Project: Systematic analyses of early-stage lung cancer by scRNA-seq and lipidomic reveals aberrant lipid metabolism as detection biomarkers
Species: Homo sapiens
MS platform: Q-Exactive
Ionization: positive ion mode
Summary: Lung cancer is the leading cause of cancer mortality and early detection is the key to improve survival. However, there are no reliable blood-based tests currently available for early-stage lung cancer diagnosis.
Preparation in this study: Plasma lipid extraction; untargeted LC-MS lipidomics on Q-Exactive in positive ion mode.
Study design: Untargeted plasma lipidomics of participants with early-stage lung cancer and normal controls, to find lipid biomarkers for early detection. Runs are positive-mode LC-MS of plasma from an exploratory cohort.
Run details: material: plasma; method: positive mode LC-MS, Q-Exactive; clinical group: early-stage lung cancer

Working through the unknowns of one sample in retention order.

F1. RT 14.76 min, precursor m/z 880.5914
81.0706 22
86.0972 188 C5H12N+
88.1130 30
125.0003 95 C2H6O4P+
159.1171 21
184.0737 999
185.0772 70
367.3366 29
399.3627 145 C28H47O+
400.3655 38
Call: Ion formula probably C52H83NO8P+.

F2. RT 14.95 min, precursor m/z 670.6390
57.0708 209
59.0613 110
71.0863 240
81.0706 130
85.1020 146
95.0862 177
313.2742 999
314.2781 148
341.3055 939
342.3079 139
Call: Low-mass fragments fit 95.0862 C7H11+, 85.1020 C6H13+, 81.0706 C6H9+, 71.0863 C5H11+, 59.0613 C2H7N2+, 57.0708 C4H9+. Tentative formulas, best first: C41H84NO5+ 0.22.

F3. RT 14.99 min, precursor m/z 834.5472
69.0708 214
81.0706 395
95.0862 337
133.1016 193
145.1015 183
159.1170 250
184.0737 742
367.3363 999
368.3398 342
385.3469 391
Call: Low-mass fragments fit 145.1015 C11H13+, 133.1016 C10H13+, 95.0862 C7H11+, 81.0706 C6H9+, 69.0708 C5H9+.

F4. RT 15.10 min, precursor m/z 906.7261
81.0708 24
86.0972 179 C5H12N+
88.1129 96 C5H14N+
95.0864 24
102.1284 110 C6H16N+
104.1077 22
125.0003 107 C2H6O4P+
184.0738 999
185.0777 36
906.7267 122 C54H101NO7P+ precursor
Call: Ion C54H101NO7P+, likely [M+H]+ of C54H100NO7P; structure open.

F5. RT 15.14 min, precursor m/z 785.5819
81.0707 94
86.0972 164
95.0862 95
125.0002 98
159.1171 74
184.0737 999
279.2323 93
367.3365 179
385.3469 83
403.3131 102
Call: Low-mass fragments fit 159.1171 C12H15+, 95.0862 C7H11+, 86.0972 C5H12N+, 81.0707 C6H9+.

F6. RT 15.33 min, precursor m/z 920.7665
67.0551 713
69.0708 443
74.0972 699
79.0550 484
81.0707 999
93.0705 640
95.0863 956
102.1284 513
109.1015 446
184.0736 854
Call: Low-mass fragments fit 109.1015 C8H13+, 102.1284 C6H16N+, 95.0863 C7H11+, 93.0705 C7H9+, 81.0707 C6H9+, 79.0550 C6H7+, 74.0972 C4H12N+, 69.0708 C5H9+, 67.0551 C5H7+.

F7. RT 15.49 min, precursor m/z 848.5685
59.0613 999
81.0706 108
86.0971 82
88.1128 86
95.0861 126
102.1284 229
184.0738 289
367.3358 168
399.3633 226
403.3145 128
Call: Low-mass fragments fit 102.1284 C6H16N+, 95.0861 C7H11+, 88.1128 C5H14N+, 86.0971 C5H12N+, 81.0706 C6H9+, 59.0613 C2H7N2+.

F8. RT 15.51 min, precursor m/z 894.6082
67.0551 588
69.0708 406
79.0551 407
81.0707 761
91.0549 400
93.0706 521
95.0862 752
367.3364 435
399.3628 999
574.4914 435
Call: Low-mass fragments fit 95.0862 C7H11+, 93.0706 C7H9+, 91.0549 C7H7+, 81.0707 C6H9+, 79.0551 C6H7+, 69.0708 C5H9+, 67.0551 C5H7+.

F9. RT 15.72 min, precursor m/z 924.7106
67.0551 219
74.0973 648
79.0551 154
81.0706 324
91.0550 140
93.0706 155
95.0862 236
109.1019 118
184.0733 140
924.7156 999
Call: Low-mass fragments fit 109.1019 C8H13+, 95.0862 C7H11+, 93.0706 C7H9+, 91.0550 C7H7+, 81.0706 C6H9+, 79.0551 C6H7+, 74.0973 C4H12N+, 67.0551 C5H7+.

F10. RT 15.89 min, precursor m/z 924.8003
67.0551 744 C5H7+
71.0611 536
74.0972 999 C4H12N+
79.0551 338 C6H7+
81.0706 714 C6H9+
91.9318 659
93.0705 483 C7H9+
95.0861 855 C7H11+
109.1020 371 C8H13+
851.7090 421 C53H96NaO6+
Call: Ion formula probably C57H107NNaO6+. This ion alone may not settle the call.

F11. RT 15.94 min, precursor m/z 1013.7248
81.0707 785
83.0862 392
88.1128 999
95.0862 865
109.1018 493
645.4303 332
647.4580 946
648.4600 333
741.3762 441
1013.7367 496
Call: Low-mass fragments fit 109.1018 C8H13+, 95.0862 C7H11+, 88.1128 C5H14N+, 83.0862 C6H11+, 81.0707 C6H9+.

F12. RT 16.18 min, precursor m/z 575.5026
57.0708 149 C4H9+
67.0551 320 C5H7+
69.0707 181 C5H9+
71.0863 166 C5H11+
81.0706 404 C6H9+
83.0863 165 C6H11+
93.0706 108 C7H9+
95.0862 422 C7H11+
109.1017 165 C8H13+
575.5038 999 C37H67O4+ precursor
Call: Ion formula probably C37H67O4+. This spectrum alone may not be enough to confirm it.

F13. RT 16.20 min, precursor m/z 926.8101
67.0551 497 C5H7+
69.0707 221 C5H9+
71.0613 999
81.0706 677 C6H9+
83.0863 198 C6H11+
91.0550 175 C7H7+
93.0705 257 C7H9+
95.0863 519 C7H11+
109.1017 243 C8H13+
628.5386 371
Call: Ion formula probably C59H108NO6+.

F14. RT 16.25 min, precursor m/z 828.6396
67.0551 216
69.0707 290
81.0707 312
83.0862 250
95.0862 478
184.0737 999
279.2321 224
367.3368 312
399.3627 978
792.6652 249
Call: Neutral losses: HCl to 792.6652. Low-mass fragments fit 95.0862 C7H11+, 83.0862 C6H11+, 81.0707 C6H9+, 69.0707 C5H9+, 67.0551 C5H7+.

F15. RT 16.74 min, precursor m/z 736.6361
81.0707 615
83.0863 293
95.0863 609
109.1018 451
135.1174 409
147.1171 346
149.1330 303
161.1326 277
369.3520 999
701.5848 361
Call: Low-mass fragments fit 149.1330 C11H17+, 147.1171 C11H15+, 135.1174 C10H15+, 109.1018 C8H13+, 95.0863 C7H11+, 83.0863 C6H11+, 81.0707 C6H9+.
